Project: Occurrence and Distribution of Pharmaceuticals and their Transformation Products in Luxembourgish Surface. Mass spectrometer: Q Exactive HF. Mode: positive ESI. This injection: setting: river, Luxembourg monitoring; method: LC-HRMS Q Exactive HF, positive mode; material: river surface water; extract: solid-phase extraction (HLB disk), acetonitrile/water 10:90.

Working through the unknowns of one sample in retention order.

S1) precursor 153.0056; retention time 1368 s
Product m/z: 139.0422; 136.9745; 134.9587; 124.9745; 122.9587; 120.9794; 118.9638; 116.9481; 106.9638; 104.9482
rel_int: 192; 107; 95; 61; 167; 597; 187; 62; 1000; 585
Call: Likely inorganic or metal-containing ion.

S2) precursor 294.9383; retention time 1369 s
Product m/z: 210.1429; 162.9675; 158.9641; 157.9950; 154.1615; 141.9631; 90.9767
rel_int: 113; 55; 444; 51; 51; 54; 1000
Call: Likely inorganic or metal-containing ion.

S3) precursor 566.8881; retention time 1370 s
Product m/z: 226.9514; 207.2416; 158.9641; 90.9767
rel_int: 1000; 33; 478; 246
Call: Likely inorganic or metal-containing ion.

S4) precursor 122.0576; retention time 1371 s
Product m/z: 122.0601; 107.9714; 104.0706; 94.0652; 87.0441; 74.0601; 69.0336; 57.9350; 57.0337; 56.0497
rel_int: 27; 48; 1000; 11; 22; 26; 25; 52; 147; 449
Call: Tentative composition C7H8NO+.

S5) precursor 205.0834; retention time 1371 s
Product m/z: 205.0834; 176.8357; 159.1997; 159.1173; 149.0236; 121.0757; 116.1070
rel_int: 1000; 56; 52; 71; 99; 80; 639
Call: No confident formula. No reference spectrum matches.

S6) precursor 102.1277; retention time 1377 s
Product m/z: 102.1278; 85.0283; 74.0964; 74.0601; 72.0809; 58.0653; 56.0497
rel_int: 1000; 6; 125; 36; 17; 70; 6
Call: Likely Triethylamine, CCN(CC)CC (C6H15N, [M+H]+). Likely class: Organonitrogen compounds.
Possible structures for C6H15N [M+H]+ (probability): Triethylamine, CCN(CC)CC, p=0.76 | none of these, p=0.24
Peak formulas, by exact mass: 58.0653: C3H8N+ (C3H8 lost) | 72.0809: C4H10N+ (C2H6 lost) | 74.0964: C4H12N+ (C2H4 lost) | 102.1278: C6H16N+ precursor

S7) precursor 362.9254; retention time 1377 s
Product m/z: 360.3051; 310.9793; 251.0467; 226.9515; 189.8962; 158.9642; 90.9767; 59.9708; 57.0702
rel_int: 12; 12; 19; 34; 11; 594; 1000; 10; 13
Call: Probably not a sample metabolite as such: salt cluster ion, C5H5O10Na6+.

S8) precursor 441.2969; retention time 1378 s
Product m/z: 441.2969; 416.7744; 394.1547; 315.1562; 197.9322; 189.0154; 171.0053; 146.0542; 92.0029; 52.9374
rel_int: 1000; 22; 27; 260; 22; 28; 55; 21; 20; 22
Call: Tentatively Diisononyl phthalate, CC(C)CCCCCCOC(=O)c1ccccc1C(=O)OCCCCCCC(C)C or a related isomer (C26H42O4, [M+Na]+). Likely class: Benzene and substituted derivatives. This scan alone may not settle the call.
Possible structures for C26H42O4 [M+Na]+ (probability): Diisononyl phthalate, CC(C)CCCCCCOC(=O)c1ccccc1C(=O)OCCCCCCC(C)C, p=0.57 | none of these, p=0.43
Peak formulas, by exact mass: 189.0154: C8H6NaO4+ | 315.1562: C17H24NaO4+ | 441.2969: C26H42NaO4+ precursor

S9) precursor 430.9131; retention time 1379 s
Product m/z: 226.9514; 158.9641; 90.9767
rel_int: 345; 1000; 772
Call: Likely inorganic or metal-containing ion.

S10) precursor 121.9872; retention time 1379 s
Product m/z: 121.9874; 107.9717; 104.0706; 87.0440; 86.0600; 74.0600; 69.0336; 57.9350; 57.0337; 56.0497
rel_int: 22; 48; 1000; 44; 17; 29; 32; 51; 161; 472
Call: Likely inorganic or metal-containing ion. This scan alone may not settle the call.

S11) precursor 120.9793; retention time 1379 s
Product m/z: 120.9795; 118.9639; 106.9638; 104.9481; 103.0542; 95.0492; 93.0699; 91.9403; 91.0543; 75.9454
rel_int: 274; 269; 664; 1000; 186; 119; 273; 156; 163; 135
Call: Likely inorganic or metal-containing ion.

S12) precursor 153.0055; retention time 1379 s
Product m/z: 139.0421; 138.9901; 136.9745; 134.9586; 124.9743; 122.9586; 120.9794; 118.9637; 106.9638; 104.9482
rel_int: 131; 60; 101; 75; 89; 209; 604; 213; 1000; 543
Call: Likely inorganic or metal-containing ion.

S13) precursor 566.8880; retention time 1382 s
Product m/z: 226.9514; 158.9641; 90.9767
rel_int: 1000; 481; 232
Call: Likely inorganic or metal-containing ion.

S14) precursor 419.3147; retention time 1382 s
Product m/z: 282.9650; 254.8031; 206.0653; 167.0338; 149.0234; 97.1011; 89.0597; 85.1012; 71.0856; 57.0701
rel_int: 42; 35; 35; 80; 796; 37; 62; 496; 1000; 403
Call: Formula candidates: C26H43O4+, score 0.76. If C26H43O4+: main product ions: 167.0338 C8H7O4+, 149.0234 C8H5O3+, 85.1012 C6H13+, 71.0856 C5H11+, 57.0701 C4H9+. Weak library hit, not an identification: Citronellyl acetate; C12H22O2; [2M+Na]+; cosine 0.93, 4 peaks.

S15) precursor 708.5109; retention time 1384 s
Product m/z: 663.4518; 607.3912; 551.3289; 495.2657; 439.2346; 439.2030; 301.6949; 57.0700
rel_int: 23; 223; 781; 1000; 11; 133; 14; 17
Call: Formula candidates: C44H71NO4P+, score 0.14. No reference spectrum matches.

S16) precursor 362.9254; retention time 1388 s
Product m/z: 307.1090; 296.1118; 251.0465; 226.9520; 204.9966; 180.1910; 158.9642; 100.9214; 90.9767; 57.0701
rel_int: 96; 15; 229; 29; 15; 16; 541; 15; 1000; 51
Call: Probably not a sample metabolite as such: salt cluster ion, C5H5O10Na6+.

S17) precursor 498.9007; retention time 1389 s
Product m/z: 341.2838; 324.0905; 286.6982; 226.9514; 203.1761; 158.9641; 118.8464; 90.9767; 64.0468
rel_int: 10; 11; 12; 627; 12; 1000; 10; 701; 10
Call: Probably not a sample metabolite as such: salt cluster ion, C7H3O10F6Na6+.

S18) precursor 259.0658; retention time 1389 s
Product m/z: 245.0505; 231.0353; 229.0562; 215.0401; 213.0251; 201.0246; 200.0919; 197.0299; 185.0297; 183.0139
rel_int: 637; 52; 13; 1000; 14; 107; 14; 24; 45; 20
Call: Formula candidates: C8H19O5S2+, score 0.10. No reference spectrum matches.

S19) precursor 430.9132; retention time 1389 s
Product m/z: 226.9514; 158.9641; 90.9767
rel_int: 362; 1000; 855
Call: Probably not a sample metabolite as such: salt cluster ion, C6H6O12Na7+.

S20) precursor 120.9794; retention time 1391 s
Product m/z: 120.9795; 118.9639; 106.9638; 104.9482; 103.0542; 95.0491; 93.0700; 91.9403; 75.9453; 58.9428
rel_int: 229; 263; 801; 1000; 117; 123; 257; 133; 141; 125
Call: Likely inorganic or metal-containing ion.

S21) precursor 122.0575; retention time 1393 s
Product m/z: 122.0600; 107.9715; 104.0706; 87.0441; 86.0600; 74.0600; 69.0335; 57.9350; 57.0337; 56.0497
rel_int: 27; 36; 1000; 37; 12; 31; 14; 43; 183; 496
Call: Tentative composition C7H8NO+.

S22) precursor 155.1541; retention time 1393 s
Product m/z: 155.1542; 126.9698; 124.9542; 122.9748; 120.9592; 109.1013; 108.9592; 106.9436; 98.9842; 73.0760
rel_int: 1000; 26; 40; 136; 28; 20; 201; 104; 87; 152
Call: Low-mass fragments fit 109.1013 C8H13+, 73.0760 C3H9N2+. No confident formula. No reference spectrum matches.

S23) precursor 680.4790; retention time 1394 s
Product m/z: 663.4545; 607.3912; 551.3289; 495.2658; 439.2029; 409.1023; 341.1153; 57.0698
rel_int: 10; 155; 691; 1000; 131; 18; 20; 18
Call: [M+NH4]+ of C42H63O4P; best candidate, uncertain: Tris(2,4-di-tert-butylphenyl)phosphate, CC(C)(C)c1ccc(OP(=O)(Oc2ccc(C(C)(C)C)cc2C(C)(C)C)Oc2ccc(C(C)(C)C)cc2C(C)(C)C)c(C(C)(C)C)c1.
Possible structures for C42H63O4P [M+NH4]+ (probability): Tris(2,4-di-tert-butylphenyl)phosphate, CC(C)(C)c1ccc(OP(=O)(Oc2ccc(C(C)(C)C)cc2C(C)(C)C)Oc2ccc(C(C)(C)C)cc2C(C)(C)C)c(C(C)(C)C)c1, p=0.63 | none of these, p=0.37
Peak formulas, by exact mass: 439.2029: C26H32O4P+ | 495.2658: C30H40O4P+ | 551.3289: C34H48O4P+ | 607.3912: C38H56O4P+ (C4H11N lost)

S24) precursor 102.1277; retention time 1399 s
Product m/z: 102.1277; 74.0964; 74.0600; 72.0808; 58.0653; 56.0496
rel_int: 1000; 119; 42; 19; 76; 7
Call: Likely Triethylamine, CCN(CC)CC (C6H15N, [M+H]+).
Possible structures for C6H15N [M+H]+ (probability): Triethylamine, CCN(CC)CC, p=0.76 | none of these, p=0.24
Peak formulas, by exact mass: 58.0653: C3H8N+ (C3H8 lost) | 72.0808: C4H10N+ (C2H6 lost) | 74.0964: C4H12N+ (C2H4 lost) | 102.1277: C6H16N+ precursor

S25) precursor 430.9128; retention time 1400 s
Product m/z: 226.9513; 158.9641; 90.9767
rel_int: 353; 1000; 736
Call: Likely inorganic or metal-containing ion.

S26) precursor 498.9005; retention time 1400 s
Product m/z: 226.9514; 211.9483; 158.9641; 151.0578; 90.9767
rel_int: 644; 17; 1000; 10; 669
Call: Probably not a sample metabolite as such: salt cluster ion, C7H3O10F6Na6+.

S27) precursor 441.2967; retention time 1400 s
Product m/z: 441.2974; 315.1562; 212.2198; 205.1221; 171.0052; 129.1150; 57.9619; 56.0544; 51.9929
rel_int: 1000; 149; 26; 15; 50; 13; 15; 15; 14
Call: Tentatively Diisononyl phthalate, CC(C)CCCCCCOC(=O)c1ccccc1C(=O)OCCCCCCC(C)C or a related isomer (C26H42O4, [M+Na]+). Likely class: Benzene and substituted derivatives.
Possible structures for C26H42O4 [M+Na]+ (probability): Diisononyl phthalate, CC(C)CCCCCCOC(=O)c1ccccc1C(=O)OCCCCCCC(C)C, p=0.61 | Bis(3,5,5-trimethylhexyl) phthalate, CC(CCOC(=O)c1ccccc1C(=O)OCCC(C)CC(C)(C)C)CC(C)(C)C, p=0.06 | none of these, p=0.33
Peak formulas, by exact mass: 205.1221: C13H17O2+ | 315.1562: C17H24NaO4+ | 441.2974: C26H42NaO4+ precursor

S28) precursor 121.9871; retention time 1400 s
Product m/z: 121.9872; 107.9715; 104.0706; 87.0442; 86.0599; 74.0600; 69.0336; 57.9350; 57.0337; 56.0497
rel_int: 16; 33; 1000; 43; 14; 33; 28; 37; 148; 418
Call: Likely inorganic or metal-containing ion. This scan alone may not settle the call.

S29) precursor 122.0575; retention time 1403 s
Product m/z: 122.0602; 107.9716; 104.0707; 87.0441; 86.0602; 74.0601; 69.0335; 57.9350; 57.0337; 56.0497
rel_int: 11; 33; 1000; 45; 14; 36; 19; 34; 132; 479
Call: Tentative composition C7H8NO+.

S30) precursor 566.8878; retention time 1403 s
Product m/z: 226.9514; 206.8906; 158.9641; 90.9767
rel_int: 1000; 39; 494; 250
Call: Likely inorganic or metal-containing ion.

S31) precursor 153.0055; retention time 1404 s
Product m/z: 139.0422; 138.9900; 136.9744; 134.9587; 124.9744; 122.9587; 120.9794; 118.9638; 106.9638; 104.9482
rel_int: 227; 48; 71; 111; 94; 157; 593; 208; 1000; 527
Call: Likely inorganic or metal-containing ion.

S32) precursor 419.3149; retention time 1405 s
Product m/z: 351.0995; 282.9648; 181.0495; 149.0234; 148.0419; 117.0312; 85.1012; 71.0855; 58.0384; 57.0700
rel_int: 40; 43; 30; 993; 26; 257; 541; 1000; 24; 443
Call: Formula candidates: C26H43O4+, score 0.73. If C26H43O4+: fragments: 149.0234 C8H5O3+, 85.1012 C6H13+, 71.0855 C5H11+, 57.0700 C4H9+. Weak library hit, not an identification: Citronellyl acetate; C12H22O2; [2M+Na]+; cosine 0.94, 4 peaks.

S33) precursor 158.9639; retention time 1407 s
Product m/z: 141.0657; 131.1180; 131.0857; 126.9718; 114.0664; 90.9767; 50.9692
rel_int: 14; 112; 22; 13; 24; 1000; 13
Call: Likely inorganic or metal-containing ion.

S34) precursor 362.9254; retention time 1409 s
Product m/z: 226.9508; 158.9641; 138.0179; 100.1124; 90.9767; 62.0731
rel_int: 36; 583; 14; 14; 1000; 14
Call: Probably not a sample metabolite as such: salt cluster ion, C5H5O10Na6+.
